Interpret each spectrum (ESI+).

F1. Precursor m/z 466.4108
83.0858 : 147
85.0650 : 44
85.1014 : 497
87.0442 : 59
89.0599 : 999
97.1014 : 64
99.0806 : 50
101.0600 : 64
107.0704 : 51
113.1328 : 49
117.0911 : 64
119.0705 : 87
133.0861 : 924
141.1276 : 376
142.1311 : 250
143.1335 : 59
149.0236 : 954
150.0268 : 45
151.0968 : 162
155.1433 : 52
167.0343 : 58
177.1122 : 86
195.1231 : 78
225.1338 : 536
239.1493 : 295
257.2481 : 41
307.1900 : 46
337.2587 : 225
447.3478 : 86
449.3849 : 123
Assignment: Tentatively CCCCCCCCCCCCCCCOCCOCCOCCOCCOCCO or a related isomer (C25H52O6, [M+NH4]+). tR 348 s.
Annotated peaks: 83.0858: C6H11+ | 85.0650: C5H9O+ | 85.1014: C6H13+ | 87.0442: C4H7O2+ | 97.1014: C7H13+ | 99.0806: C6H11O+ | 101.0600: C5H9O2+ | 107.0704: C4H11O3+ | 113.1328: C8H17+ | 117.0911: C6H13O2+ | 119.0705: C5H11O3+ | 141.1276: C9H17O+ | 151.0968: C6H15O4+ | 155.1433: C10H19O+ | 195.1231: C8H19O5+ | 225.1338: C9H21O6+ | 239.1493: C10H23O6+ | 337.2587: C17H37O6+ | 449.3849: C25H53O6+ (NH3 lost)
Chance of each structure for C25H52O6 [M+NH4]+: CCCCCCCCCCCCCCCOCCOCCOCCOCCOCCO (20%) | not listed (80%)

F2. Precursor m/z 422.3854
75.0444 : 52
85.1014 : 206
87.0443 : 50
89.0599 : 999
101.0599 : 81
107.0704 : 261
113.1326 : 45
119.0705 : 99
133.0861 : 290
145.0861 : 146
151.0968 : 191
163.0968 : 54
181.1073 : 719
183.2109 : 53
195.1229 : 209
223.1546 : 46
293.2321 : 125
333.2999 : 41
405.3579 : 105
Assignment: Best ion formula, uncertain: C23H52NO5+. tR 348 s.
Annotated peaks: 75.0444: C3H7O2+ | 85.1014: C6H13+ | 87.0443: C4H7O2+ | 101.0599: C5H9O2+ | 107.0704: C4H11O3+ | 113.1326: C8H17+ | 119.0705: C5H11O3+ | 145.0861: C7H13O3+ | 151.0968: C6H15O4+ | 163.0968: C7H15O4+ | 181.1073: C7H17O5+ | 183.2109: C13H27+ | 195.1229: C8H19O5+ | 223.1546: C10H23O5+ | 293.2321: C15H33O5+ | 333.2999: C19H41O4+ (C4H11NO lost) | 405.3579: C23H49O5+ (NH3 lost)

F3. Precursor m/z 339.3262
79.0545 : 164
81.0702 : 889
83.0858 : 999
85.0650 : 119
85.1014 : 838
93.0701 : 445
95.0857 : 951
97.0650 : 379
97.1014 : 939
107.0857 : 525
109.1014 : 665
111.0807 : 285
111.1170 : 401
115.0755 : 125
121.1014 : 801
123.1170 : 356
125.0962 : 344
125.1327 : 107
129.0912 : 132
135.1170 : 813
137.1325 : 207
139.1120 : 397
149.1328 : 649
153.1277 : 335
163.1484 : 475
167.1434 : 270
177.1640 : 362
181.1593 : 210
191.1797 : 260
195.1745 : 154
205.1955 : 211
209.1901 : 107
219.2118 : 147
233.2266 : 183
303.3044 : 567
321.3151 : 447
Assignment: A weak lead: FA 18:1 ester of butanol, C22H42O2, [M+H]+. tR 349 s.
Annotated peaks: 79.0545: C6H7+ | 81.0702: C6H9+ | 83.0858: C6H11+ | 85.0650: C5H9O+ | 85.1014: C6H13+ | 93.0701: C7H9+ | 95.0857: C7H11+ | 97.0650: C6H9O+ | 97.1014: C7H13+ | 107.0857: C8H11+ | 109.1014: C8H13+ | 111.0807: C7H11O+ | 111.1170: C8H15+ | 115.0755: C6H11O2+ | 121.1014: C9H13+ | 123.1170: C9H15+ | 125.0962: C8H13O+ | 125.1327: C9H17+ | 129.0912: C7H13O2+ | 135.1170: C10H15+ | 137.1325: C10H17+ | 139.1120: C9H15O+ | 149.1328: C11H17+ | 153.1277: C10H17O+ | 163.1484: C12H19+ | 167.1434: C11H19O+ | 177.1640: C13H21+ | 181.1593: C12H21O+ | 195.1745: C13H23O+ | 209.1901: C14H25O+ | 303.3044: C22H39+ (2 H2O lost) | 321.3151: C22H41O+ (H2O lost)

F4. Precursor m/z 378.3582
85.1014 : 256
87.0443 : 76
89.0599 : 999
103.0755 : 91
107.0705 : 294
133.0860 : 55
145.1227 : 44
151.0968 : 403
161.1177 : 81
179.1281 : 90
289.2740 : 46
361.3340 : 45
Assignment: Tentatively 2-[2-(2-pentadecoxyethoxy)ethoxy]ethanol, CCCCCCCCCCCCCCCOCCOCCOCCO or a related isomer (C21H44O4, [M+NH4]+). Class: Organooxygen compounds. tR 349 s.
Annotated peaks: 85.1014: C6H13+ | 87.0443: C4H7O2+ | 103.0755: C5H11O2+ | 107.0705: C4H11O3+ | 145.1227: C8H17O2+ | 151.0968: C6H15O4+ | 161.1177: C8H17O3+ | 179.1281: C8H19O4+ | 289.2740: C17H37O3+ (C4H11NO lost)
Chance of each structure for C21H44O4 [M+NH4]+: 2-[2-(2-pentadecoxyethoxy)ethoxy]ethanol, CCCCCCCCCCCCCCCOCCOCCOCCO (63%) | not listed (37%)

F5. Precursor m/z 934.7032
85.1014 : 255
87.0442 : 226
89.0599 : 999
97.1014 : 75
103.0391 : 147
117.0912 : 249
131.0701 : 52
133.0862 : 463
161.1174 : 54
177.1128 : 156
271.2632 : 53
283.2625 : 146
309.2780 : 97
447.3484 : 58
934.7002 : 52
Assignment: Likely formula C47H96O16 ([M+NH4]+, ion C47H100NO16+). tR 350 s.
Annotated peaks: 85.1014: C6H13+ | 87.0442: C4H7O2+ | 89.0599: C4H9O2+ | 97.1014: C7H13+ | 103.0391: C4H7O3+ | 117.0912: C6H13O2+ | 131.0701: C6H11O3+ | 133.0862: C6H13O3+ | 161.1174: C8H17O3+ | 177.1128: C8H17O4+ | 271.2632: C17H35O2+ | 283.2625: C18H35O2+ | 309.2780: C20H37O2+ | 447.3484: C28H47O4+ | 934.7002: C47H100NO16+ (precursor)

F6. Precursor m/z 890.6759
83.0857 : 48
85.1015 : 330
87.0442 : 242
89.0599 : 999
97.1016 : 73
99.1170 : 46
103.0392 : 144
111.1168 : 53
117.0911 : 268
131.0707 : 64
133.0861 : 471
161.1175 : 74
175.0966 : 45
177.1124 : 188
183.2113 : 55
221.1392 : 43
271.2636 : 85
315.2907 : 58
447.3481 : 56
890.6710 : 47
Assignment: Likely formula C45H92O15 ([M+NH4]+, ion C45H96NO15+). Class: Organooxygen compounds. A better scan would help confirm this. tR 350 s.
Annotated peaks: 83.0857: C6H11+ | 85.1015: C6H13+ | 87.0442: C4H7O2+ | 89.0599: C4H9O2+ | 97.1016: C7H13+ | 99.1170: C7H15+ | 103.0392: C4H7O3+ | 111.1168: C8H15+ | 117.0911: C6H13O2+ | 131.0707: C6H11O3+ | 133.0861: C6H13O3+ | 161.1175: C8H17O3+ | 175.0966: C8H15O4+ | 177.1124: C8H17O4+ | 183.2113: C13H27+ | 221.1392: C10H21O5+ | 271.2636: C17H35O2+ | 315.2907: C19H39O3+ | 447.3481: C28H47O4+ | 890.6710: C45H96NO15+ (precursor)

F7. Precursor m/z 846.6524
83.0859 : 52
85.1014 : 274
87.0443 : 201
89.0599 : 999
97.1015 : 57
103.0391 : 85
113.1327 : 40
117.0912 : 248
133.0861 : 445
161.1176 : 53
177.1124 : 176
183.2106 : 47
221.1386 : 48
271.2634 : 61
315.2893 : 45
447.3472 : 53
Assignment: Likely formula C43H88O14 ([M+NH4]+, ion C43H92NO14+). Class: Organooxygen compounds. tR 351 s.
Annotated peaks: 83.0859: C6H11+ | 85.1014: C6H13+ | 87.0443: C4H7O2+ | 89.0599: C4H9O2+ | 97.1015: C7H13+ | 103.0391: C4H7O3+ | 113.1327: C8H17+ | 117.0912: C6H13O2+ | 133.0861: C6H13O3+ | 161.1176: C8H17O3+ | 177.1124: C8H17O4+ | 183.2106: C13H27+ | 221.1386: C10H21O5+ | 271.2634: C17H35O2+ | 315.2893: C19H39O3+ | 447.3472: C28H47O4+

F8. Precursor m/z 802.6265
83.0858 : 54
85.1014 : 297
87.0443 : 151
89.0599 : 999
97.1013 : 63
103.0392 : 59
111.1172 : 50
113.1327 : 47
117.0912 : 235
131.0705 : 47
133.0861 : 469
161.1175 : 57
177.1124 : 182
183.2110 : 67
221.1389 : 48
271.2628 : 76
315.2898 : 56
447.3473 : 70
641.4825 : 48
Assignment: Tentatively CCCCCCCCCCCCCCCCCOCCOCCOCCOCCOCCOCCOCCOCCOCCOCCOCCOCCO or a related isomer (C41H84O13, [M+NH4]+). Class: Organooxygen compounds. tR 352 s.
Annotated peaks: 83.0858: C6H11+ | 85.1014: C6H13+ | 87.0443: C4H7O2+ | 89.0599: C4H9O2+ | 97.1013: C7H13+ | 103.0392: C4H7O3+ | 111.1172: C8H15+ | 113.1327: C8H17+ | 117.0912: C6H13O2+ | 131.0705: C6H11O3+ | 133.0861: C6H13O3+ | 161.1175: C8H17O3+ | 177.1124: C8H17O4+ | 183.2110: C13H27+ | 221.1389: C10H21O5+ | 271.2628: C17H35O2+ | 315.2898: C19H39O3+ | 641.4825: C33H69O11+

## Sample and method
Organism or sample type: Amycolatopsis
Mass spectrometer: Q-Exactive
Study design: Non-targeted MS/MS profiling of extracts from Amycolatopsis cell cultures, with blank runs included.
Preparation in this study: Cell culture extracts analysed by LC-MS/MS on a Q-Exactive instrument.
Material: cell culture extract
Method: Q-Exactive LC-MS/MS
Data set: Amycolatopsis Extracts
